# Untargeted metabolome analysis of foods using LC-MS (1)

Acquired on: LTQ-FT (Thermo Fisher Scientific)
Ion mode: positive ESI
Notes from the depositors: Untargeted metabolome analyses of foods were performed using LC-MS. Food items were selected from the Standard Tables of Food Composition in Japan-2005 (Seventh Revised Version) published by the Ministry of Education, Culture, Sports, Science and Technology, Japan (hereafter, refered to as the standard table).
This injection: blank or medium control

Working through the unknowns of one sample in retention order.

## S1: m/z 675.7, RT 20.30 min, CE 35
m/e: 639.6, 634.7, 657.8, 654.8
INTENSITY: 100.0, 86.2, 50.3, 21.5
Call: Reads as inorganic or metal-containing ion. (p = 0.65)

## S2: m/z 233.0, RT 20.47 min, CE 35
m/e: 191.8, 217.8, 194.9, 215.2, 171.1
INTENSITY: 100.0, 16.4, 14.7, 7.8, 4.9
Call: Reads as inorganic or metal-containing ion. (p = 0.65)

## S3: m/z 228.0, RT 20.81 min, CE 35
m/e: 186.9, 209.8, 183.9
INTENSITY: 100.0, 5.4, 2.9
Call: Reads as inorganic or metal-containing ion. (p = 0.65)

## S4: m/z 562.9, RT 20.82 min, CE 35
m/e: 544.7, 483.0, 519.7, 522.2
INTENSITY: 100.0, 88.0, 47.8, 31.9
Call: Reads as inorganic or metal-containing ion. (p = 0.65)

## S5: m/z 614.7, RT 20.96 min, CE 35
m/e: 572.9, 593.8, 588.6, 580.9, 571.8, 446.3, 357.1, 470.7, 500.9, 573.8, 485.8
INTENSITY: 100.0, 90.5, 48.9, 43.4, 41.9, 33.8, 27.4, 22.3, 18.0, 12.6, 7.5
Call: Reads as inorganic or metal-containing ion. (p = 0.65)

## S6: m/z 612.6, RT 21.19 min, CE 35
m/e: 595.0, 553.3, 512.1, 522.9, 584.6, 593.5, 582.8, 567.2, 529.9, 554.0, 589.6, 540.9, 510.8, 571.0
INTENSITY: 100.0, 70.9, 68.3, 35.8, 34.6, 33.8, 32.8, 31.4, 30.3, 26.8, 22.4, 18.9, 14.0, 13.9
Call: Reads as inorganic or metal-containing ion. (p = 0.65)

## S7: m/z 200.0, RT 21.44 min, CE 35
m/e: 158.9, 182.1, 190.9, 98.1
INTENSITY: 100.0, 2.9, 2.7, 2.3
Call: Reads as inorganic or metal-containing ion. (p = 0.65)

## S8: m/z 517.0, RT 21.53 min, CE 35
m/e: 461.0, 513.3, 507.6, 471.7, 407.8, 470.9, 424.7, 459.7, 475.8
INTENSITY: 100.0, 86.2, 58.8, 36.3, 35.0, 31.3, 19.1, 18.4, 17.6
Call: Reads as inorganic or metal-containing ion. (p = 0.65) The spectrum may be mixed.
